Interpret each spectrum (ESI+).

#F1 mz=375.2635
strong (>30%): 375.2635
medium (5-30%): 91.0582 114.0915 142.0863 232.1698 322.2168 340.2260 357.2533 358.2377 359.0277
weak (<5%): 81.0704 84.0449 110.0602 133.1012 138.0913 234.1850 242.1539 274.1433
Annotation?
Ion formula probably C22H35N2O3+. Retention time: 472 s.
Fragment ions: 375.2635 C22H35N2O3+ precursor | 358.2377 C22H32NO3+ (loss of NH3) | 322.2168 C22H28NO+ (loss of 2 H2O + NH3) | 242.1539 C16H20NO+ | 234.1850 C15H24NO+ | 232.1698 C15H22NO+ | 142.0863 C7H12NO2+ | 138.0913 C8H12NO+ | 133.1012 C10H13+ | 114.0915 C6H12NO+ | 110.0602 C6H8NO+ | 84.0449 C4H6NO+ | 81.0704 C6H9+
Structure candidates for C22H31NO3 [M+NH4]+, most likely first: CC1(O)CCC2C3CCC45OC4(C)C(=O)C(C#N)CC5(C)C3CCC21C 0.14 | something else 0.86

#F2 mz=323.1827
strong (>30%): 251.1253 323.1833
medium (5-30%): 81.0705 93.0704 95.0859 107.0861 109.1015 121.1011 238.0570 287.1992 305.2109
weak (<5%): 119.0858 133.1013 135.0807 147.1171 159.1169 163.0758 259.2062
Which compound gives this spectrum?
Fragments with one fitting formula: 159.1169 C12H15+, 147.1171 C11H15+, 133.1013 C10H13+, 121.1011 C9H13+, 119.0858 C9H11+, 109.1015 C8H13+, 107.0861 C8H11+, 95.0859 C7H11+, 93.0704 C7H9+, 81.0705 C6H9+. Retention time: 549 s.

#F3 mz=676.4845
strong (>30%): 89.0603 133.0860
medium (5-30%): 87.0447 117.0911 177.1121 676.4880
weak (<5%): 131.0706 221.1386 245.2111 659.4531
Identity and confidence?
[M+NH4]+ of C32H66O13; best candidate, uncertain: CCCCCCCCOCCOCCOCCOCCOCCOCCOCCOCCOCCOCCOCCOCCO. Retention time: 582 s.
Fragment ions: 676.4880 C32H70NO13+ precursor | 177.1121 C8H17O4+ | 133.0860 C6H13O3+ | 131.0706 C6H11O3+ | 117.0911 C6H13O2+ | 89.0603 C4H9O2+ | 87.0447 C4H7O2+
Structure candidates for C32H66O13 [M+NH4]+, most likely first: CCCCCCCCOCCOCCOCCOCCOCCOCCOCCOCCOCCOCCOCCOCCO 0.69 | something else 0.31

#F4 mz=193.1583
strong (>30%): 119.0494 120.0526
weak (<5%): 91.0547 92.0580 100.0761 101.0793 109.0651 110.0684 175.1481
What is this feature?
Ion formula probably C13H21O+. May be an in-source fragment. Some main peaks are unassigned, so the spectrum may be mixed. Retention time: 487 s.

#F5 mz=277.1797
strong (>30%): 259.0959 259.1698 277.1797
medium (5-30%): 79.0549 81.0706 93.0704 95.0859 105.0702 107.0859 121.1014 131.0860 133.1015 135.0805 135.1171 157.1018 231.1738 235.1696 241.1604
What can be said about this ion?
Composition C17H25O3+; not identified further. Retention time: 500 s.
Fragment ions: 277.1797 C17H25O3+ precursor | 259.1698 C17H23O2+ (loss of H2O) | 241.1604 C17H21O+ (loss of 2 H2O) | 235.1696 C15H23O2+ (loss of C2H2O) | 157.1018 C12H13+ | 135.1171 C10H15+ | 135.0805 C9H11O+ | 133.1015 C10H13+ | 131.0860 C10H11+ | 121.1014 C9H13+ | 107.0859 C8H11+ | 105.0702 C8H9+ | 95.0859 C7H11+ | 93.0704 C7H9+ | 81.0706 C6H9+ | 79.0549 C6H7+

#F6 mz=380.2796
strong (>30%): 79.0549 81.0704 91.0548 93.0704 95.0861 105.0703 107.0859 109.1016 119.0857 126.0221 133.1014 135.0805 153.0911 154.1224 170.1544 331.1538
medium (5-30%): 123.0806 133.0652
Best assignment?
Ion C22H38NO4+, likely [M+H]+ of C22H37NO4; structure open. Retention time: 591 s.
Fragment ions: 170.1544 C10H20NO+ | 154.1224 C9H16NO+ | 153.0911 C9H13O2+ | 135.0805 C9H11O+ | 133.1014 C10H13+ | 133.0652 C9H9O+ | 123.0806 C8H11O+ | 119.0857 C9H11+ | 109.1016 C8H13+ | 107.0859 C8H11+ | 105.0703 C8H9+ | 95.0861 C7H11+ | 93.0704 C7H9+ | 91.0548 C7H7+ | 81.0704 C6H9+ | 79.0549 C6H7+

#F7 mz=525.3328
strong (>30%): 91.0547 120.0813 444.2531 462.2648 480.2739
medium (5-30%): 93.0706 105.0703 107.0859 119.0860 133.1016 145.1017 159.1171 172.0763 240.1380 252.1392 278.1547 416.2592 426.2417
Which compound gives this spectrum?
Fragments with one fitting formula: 159.1171 C12H15+, 145.1017 C11H13+, 133.1016 C10H13+, 120.0813 C8H10N+, 119.0860 C9H11+, 107.0859 C8H11+, 105.0703 C8H9+, 93.0706 C7H9+, 91.0547 C7H7+. Retention time: 502 s.

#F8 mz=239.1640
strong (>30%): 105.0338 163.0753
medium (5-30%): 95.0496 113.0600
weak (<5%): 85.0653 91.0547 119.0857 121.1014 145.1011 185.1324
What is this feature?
Ion C14H23O3+, likely [M+H]+ of C14H22O3; structure open. Retention time: 439 s.
Fragment ions: 121.1014 C9H13+ | 113.0600 C6H9O2+ | 105.0338 C7H5O+ | 95.0496 C6H7O+

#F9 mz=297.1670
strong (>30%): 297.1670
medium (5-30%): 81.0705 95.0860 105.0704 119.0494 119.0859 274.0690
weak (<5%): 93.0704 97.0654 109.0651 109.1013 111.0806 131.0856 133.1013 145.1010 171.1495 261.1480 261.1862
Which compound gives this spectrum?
Ion C14H26NaO5+, likely [M+Na]+ of C14H26O5; structure open. This ion alone may not settle the call. Retention time: 473 s.
Fragment ions: 297.1670 C14H26NaO5+ precursor | 145.1010 C11H13+ | 133.1013 C10H13+ | 131.0856 C10H11+ | 119.0859 C9H11+ | 119.0494 C8H7O+ | 111.0806 C7H11O+ | 109.1013 C8H13+ | 109.0651 C7H9O+ | 105.0704 C8H9+ | 97.0654 C6H9O+ | 95.0860 C7H11+ | 93.0704 C7H9+ | 81.0705 C6H9+

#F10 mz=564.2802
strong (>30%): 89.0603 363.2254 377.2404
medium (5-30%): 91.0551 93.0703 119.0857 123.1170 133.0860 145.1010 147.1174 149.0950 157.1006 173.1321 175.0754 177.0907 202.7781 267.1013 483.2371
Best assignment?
Ion formula probably C29H42NO10+. Retention time: 421 s.
Fragment ions: 177.0907 C11H13O2+ | 175.0754 C11H11O2+ | 173.1321 C13H17+ | 147.1174 C11H15+ | 145.1010 C11H13+ | 133.0860 C6H13O3+ | 123.1170 C9H15+ | 119.0857 C9H11+ | 93.0703 C7H9+ | 91.0551 C7H7+ | 89.0603 C4H9O2+

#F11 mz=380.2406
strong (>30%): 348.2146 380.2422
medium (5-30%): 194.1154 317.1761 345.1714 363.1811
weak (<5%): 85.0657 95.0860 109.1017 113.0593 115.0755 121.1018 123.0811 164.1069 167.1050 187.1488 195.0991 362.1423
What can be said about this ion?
Ion C19H35NNaO5+, likely [M+Na]+ of C19H35NO5; structure open. Retention time: 470 s.
Fragment ions: 380.2422 C19H35NNaO5+ precursor | 348.2146 C18H31NNaO4+ (loss of CH4O) | 194.1154 C9H17NNaO2+

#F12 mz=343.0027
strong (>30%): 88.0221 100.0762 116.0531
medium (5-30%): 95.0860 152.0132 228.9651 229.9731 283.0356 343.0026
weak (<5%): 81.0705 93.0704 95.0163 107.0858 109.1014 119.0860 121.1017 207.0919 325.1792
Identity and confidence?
Fragments with one fitting formula: 100.0762 C5H10NO+, 95.0860 C7H11+. Formula candidates: C10H12N2NaO6S2+ 0.14. Retention time: 584 s.

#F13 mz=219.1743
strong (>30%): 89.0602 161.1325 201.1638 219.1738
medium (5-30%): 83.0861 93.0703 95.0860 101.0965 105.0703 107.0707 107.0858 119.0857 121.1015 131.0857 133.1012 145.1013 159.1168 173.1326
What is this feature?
Composition C15H23O+; not identified further. Retention time: 590 s.
Fragment ions: 219.1738 C15H23O+ precursor | 201.1638 C15H21+ (loss of H2O) | 173.1326 C13H17+ (loss of C2H6O) | 161.1325 C12H17+ (loss of C3H6O) | 159.1168 C12H15+ (loss of C3H8O) | 145.1013 C11H13+ (loss of C4H10O) | 133.1012 C10H13+ (loss of C5H10O) | 131.0857 C10H11+ (loss of C5H12O) | 121.1015 C9H13+ (loss of C6H10O) | 119.0857 C9H11+ | 107.0858 C8H11+ | 105.0703 C8H9+ | 101.0965 C6H13O+ | 95.0860 C7H11+ | 93.0703 C7H9+ | 83.0861 C6H11+

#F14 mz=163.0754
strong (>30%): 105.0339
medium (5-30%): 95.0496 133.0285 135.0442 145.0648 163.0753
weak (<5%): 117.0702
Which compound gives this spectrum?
Composition C10H11O2+; not identified further. A better scan would help confirm this. Retention time: 424 s.
Fragment ions: 163.0753 C10H11O2+ precursor | 145.0648 C10H9O+ (loss of H2O) | 135.0442 C8H7O2+ (loss of C2H4) | 133.0285 C8H5O2+ (loss of C2H6) | 105.0339 C7H5O+ (loss of C3H6O) | 95.0496 C6H7O+ (loss of C4H4O)

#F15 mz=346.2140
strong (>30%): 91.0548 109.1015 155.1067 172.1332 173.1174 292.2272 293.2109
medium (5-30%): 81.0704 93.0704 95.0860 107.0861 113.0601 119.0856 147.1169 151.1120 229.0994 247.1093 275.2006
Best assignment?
Fragments with one fitting formula: 173.1174 C9H17O3+, 172.1332 C9H18NO2+, 155.1067 C9H15O2+, 151.1120 C10H15O+, 147.1169 C11H15+, 119.0856 C9H11+, 113.0601 C6H9O2+, 109.1015 C8H13+, 107.0861 C8H11+, 95.0860 C7H11+, 93.0704 C7H9+, 91.0548 C7H7+, 81.0704 C6H9+. Retention time: 550 s.

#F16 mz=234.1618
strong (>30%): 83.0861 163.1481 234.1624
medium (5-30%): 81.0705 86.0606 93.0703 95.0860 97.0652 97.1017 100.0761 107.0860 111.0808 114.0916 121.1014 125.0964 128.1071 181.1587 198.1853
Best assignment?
[M+H]+ of C12H24ClNO; a weak lead is 12-chlorododecanamide, NC(=O)CCCCCCCCCCCCl or something close to it. Retention time: 585 s.
Fragment ions: 234.1624 C12H25ClNO+ precursor | 198.1853 C12H24NO+ (loss of HCl) | 128.1071 C7H14NO+ | 125.0964 C8H13O+ | 121.1014 C9H13+ | 114.0916 C6H12NO+ | 111.0808 C7H11O+ | 107.0860 C8H11+ | 100.0761 C5H10NO+ | 97.1017 C7H13+ | 97.0652 C6H9O+ | 95.0860 C7H11+ | 93.0703 C7H9+ | 86.0606 C4H8NO+ | 83.0861 C6H11+ | 81.0705 C6H9+
Structure candidates for C12H24ClNO [M+H]+, most likely first: 12-chlorododecanamide, NC(=O)CCCCCCCCCCCCl 0.68 | something else 0.32

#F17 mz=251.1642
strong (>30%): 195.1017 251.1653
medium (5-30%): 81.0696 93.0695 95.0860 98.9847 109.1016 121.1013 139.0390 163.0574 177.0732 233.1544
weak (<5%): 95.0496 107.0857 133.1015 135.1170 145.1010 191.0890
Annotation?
Ion C15H23O3+, likely [M+H]+ of C15H22O3; structure open. A better scan would help confirm this. Retention time: 580 s.
Fragment ions: 251.1653 C15H23O3+ precursor | 233.1544 C15H21O2+ (loss of H2O) | 195.1017 C11H15O3+ (loss of C4H8) | 145.1010 C11H13+ | 139.0390 C7H7O3+ | 135.1170 C10H15+ | 133.1015 C10H13+ | 121.1013 C9H13+ | 109.1016 C8H13+ | 107.0857 C8H11+ | 95.0860 C7H11+ | 95.0496 C6H7O+ | 93.0695 C7H9+ | 81.0696 C6H9+
Structure candidates for C15H22O3 [M+H]+, most likely first: 3,5-Di-Tert-Butyl-4-Hydroxybenzoic Acid, CC(C)(C)c1cc(C(=O)O)cc(C(C)(C)C)c1O 0.12 | something else 0.88

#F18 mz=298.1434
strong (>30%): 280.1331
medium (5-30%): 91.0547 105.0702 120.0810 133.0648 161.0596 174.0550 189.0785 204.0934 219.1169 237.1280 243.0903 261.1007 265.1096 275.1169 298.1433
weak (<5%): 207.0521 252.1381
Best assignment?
Ion C18H20NO3+, likely [M+H]+ of C18H19NO3; structure open. Retention time: 435 s.
Fragment ions: 298.1433 C18H20NO3+ precursor | 280.1331 C18H18NO2+ (loss of H2O) | 265.1096 C17H15NO2+• | 252.1381 C17H18NO+ (loss of CH2O2) | 243.0903 C14H13NO3+• | 237.1280 C17H17O+ (loss of CH3NO2) | 219.1169 C17H15+ (loss of CH5NO3) | 204.0934 C16H12+• | 189.0785 C11H11NO2+• | 174.0550 C10H8NO2+ | 161.0596 C10H9O2+ | 133.0648 C9H9O+ | 120.0810 C8H10N+ | 105.0702 C8H9+ | 91.0547 C7H7+

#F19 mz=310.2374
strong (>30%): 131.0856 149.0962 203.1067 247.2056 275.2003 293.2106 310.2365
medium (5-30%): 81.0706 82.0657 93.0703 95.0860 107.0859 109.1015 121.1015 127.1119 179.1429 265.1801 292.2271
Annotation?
Mass differences fit H2O to 292.2271, H2O + NH3 to 275.2003, C2H7N to 265.1801. Fragments with one fitting formula: 149.0962 C10H13O+, 127.1119 C8H15O+, 121.1015 C9H13+, 109.1015 C8H13+, 107.0859 C8H11+, 95.0860 C7H11+, 93.0703 C7H9+, 82.0657 C5H8N+, 81.0706 C6H9+. Retention time: 587 s.

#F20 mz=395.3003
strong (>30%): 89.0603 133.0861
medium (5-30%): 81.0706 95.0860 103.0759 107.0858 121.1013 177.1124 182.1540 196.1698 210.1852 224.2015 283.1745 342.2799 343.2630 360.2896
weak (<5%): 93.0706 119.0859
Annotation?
Ion C20H43O7+, likely [M+H]+ of C20H42O7; structure open. Retention time: 571 s.
Fragment ions: 177.1124 C8H17O4+ | 133.0861 C6H13O3+ | 121.1013 C9H13+ | 119.0859 C9H11+ | 107.0858 C8H11+ | 103.0759 C5H11O2+ | 95.0860 C7H11+ | 93.0706 C7H9+ | 89.0603 C4H9O2+ | 81.0706 C6H9+

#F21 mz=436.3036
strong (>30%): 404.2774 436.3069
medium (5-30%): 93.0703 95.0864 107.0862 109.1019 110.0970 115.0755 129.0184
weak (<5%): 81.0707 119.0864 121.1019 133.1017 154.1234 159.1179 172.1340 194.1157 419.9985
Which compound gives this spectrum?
Ion formula probably C23H43NNaO5+. Retention time: 591 s.
Fragment ions: 436.3069 C23H43NNaO5+ precursor | 404.2774 C22H39NNaO4+ (loss of CH4O) | 194.1157 C9H17NNaO2+ | 172.1340 C9H18NO2+ | 154.1234 C9H16NO+ | 133.1017 C10H13+ | 129.0184 C5H5O4+ | 119.0864 C9H11+ | 115.0755 C6H11O2+ | 110.0970 C7H12N+ | 109.1019 C8H13+ | 107.0862 C8H11+ | 95.0864 C7H11+ | 93.0703 C7H9+ | 81.0707 C6H9+

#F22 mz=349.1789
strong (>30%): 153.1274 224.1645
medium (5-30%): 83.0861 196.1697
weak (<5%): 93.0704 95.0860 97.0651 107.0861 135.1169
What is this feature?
Formula candidates: C15H29N2O5S+ 0.52. If right, neutral C15H28N2O5S, [M+H]+. If C15H29N2O5S+: peaks explained: 224.1645 C13H22NO2+, 196.1697 C12H22NO+, 153.1274 C10H17O+, 135.1169 C10H15+, 97.0651 C6H9O+, 93.0704 C7H9+, 83.0861 C6H11+. Retention time: 418 s.

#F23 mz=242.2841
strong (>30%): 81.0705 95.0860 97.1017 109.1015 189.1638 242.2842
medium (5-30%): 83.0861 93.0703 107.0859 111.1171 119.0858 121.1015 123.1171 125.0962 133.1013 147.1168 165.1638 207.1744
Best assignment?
Ion formula probably C16H36N+. Retention time: 586 s.

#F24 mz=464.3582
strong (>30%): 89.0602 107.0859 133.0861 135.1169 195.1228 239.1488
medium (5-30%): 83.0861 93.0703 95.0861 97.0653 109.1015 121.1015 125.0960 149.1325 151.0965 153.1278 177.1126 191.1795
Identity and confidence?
Ion C24H50NO7+, likely [M+NH4]+ of C24H46O7; structure open. Retention time: 581 s.
Fragment ions: 239.1488 C10H23O6+ | 195.1228 C8H19O5+ | 191.1795 C14H23+ | 153.1278 C10H17O+ | 151.0965 C6H15O4+ | 149.1325 C11H17+ | 135.1169 C10H15+ | 125.0960 C8H13O+ | 121.1015 C9H13+ | 109.1015 C8H13+ | 107.0859 C8H11+ | 97.0653 C6H9O+ | 95.0861 C7H11+ | 93.0703 C7H9+ | 83.0861 C6H11+

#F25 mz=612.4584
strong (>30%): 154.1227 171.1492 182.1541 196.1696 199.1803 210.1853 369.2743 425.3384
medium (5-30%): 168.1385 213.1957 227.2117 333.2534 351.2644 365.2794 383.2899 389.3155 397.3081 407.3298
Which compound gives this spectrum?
Fragments with one fitting formula: 171.1492 C9H19N2O+, 168.1385 C10H18NO+, 154.1227 C9H16NO+. Retention time: 546 s.

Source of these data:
Source given for the study: environmental samples
Acquired on: Q Exactive
Preparation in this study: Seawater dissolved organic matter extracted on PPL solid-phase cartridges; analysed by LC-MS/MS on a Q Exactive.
Sample metadata: extract: PPL solid phase extraction; setting: coastal survey (MBHUI); material: seawater dissolved organic matter (PPL extract)
Dataset: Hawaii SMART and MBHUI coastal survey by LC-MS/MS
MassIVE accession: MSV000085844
